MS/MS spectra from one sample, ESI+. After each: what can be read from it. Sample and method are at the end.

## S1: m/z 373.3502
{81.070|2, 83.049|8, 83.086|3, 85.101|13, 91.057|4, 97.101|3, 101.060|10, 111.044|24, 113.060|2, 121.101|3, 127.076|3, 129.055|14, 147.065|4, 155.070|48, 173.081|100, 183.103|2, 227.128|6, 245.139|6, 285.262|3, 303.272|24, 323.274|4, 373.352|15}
By mass alone: 173.081 C8H13O4+, 155.070 C8H11O3+, 111.044 C6H7O2+, 101.060 C5H9O2+, 85.101 C6H13+, 83.049 C5H7O+. No formula scored well. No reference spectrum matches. Elutes at 692 s.

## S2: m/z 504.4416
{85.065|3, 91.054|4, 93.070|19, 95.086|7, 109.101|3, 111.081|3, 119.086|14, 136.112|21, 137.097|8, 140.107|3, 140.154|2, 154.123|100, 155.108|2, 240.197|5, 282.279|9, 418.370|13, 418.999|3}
Likely formula C32H57NO3 ([M+H]+, ion C32H58NO3+). Class: Fatty Acyls. Elutes at 769 s.
Fragment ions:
- 282.279 = C18H36NO+
- 240.197 = C14H26NO2+
- 154.123 = C9H16NO+
- 137.097 = C9H13O+
- 136.112 = C9H14N+
- 119.086 = C9H11+
- 95.086 = C7H11+
- 93.070 = C7H9+
- 91.054 = C7H7+

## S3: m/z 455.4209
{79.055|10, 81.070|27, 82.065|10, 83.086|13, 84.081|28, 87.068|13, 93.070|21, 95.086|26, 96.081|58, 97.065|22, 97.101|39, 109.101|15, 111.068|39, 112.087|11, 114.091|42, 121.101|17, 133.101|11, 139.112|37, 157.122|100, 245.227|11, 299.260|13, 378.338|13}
Best ion formula, uncertain: C27H55N2O3+. Another ion of the same compound would help confirm this. Elutes at 698 s.
Fragment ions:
- 378.338 = C24H44NO2+
- 245.227 = C18H29+
- 157.122 = C9H17O2+
- 139.112 = C9H15O+
- 133.101 = C10H13+
- 121.101 = C9H13+
- 114.091 = C6H12NO+
- 109.101 = C8H13+
- 97.101 = C7H13+
- 97.065 = C6H9O+
- 96.081 = C6H10N+
- 95.086 = C7H11+
- 93.070 = C7H9+
- 84.081 = C5H10N+
- 83.086 = C6H11+
- 82.065 = C5H8N+
- 81.070 = C6H9+
- 79.055 = C6H7+

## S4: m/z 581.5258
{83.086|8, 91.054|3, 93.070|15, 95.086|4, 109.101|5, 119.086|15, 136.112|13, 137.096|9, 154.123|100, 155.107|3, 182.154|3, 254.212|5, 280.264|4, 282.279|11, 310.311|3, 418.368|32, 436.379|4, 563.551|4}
Ranked ion formulas (unconfirmed): C35H69N2O4+ (score 0.69, explains 84%). Assuming C35H69N2O4+: main product ions: 436.379 C27H50NO3+, 282.279 C18H36NO+, 280.264 C18H34NO+, 254.212 C15H28NO2+, 154.123 C9H16NO+, 137.096 C9H13O+, 136.112 C9H14N+, 119.086 C9H11+, 109.101 C8H13+, 95.086 C7H11+, 93.070 C7H9+, 83.086 C6H11+. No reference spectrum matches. Elutes at 751 s.

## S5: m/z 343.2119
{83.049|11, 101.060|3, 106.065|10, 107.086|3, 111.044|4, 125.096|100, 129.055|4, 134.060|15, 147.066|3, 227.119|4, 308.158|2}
Best ion formula, uncertain: C18H31O6+. Elutes at 416 s.
Fragment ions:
- 125.096 = C8H13O+
- 111.044 = C6H7O2+
- 83.049 = C5H7O+

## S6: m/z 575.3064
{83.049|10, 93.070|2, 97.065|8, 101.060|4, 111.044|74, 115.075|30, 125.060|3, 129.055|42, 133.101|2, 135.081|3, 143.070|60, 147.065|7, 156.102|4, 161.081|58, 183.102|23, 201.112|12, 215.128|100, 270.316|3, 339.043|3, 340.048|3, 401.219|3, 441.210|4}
Likely formula C28H46O12 ([M+H]+, ion C28H47O12+). Elutes at 614 s.
Fragment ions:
- 215.128 = C11H19O4+
- 201.112 = C10H17O4+
- 183.102 = C10H15O3+
- 161.081 = C7H13O4+
- 147.065 = C6H11O4+
- 143.070 = C7H11O3+
- 115.075 = C6H11O2+
- 111.044 = C6H7O2+
- 101.060 = C5H9O2+
- 97.065 = C6H9O+
- 83.049 = C5H7O+

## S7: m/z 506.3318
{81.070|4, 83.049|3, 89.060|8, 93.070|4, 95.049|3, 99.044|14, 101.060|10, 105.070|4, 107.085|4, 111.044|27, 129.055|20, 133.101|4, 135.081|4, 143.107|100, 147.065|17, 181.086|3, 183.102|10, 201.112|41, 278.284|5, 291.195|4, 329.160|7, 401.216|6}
By mass alone: 147.065 C6H11O4+, 143.107 C8H15O2+, 111.044 C6H7O2+, 101.060 C5H9O2+, 99.044 C5H7O2+, 89.060 C4H9O2+. Ranked ion formulas (unconfirmed): C25H48NO9+ (score 0.43, explains 89%). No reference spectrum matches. Elutes at 533 s.

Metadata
Source given for the study: environmental samples
Acquired on: Q Exactive
Study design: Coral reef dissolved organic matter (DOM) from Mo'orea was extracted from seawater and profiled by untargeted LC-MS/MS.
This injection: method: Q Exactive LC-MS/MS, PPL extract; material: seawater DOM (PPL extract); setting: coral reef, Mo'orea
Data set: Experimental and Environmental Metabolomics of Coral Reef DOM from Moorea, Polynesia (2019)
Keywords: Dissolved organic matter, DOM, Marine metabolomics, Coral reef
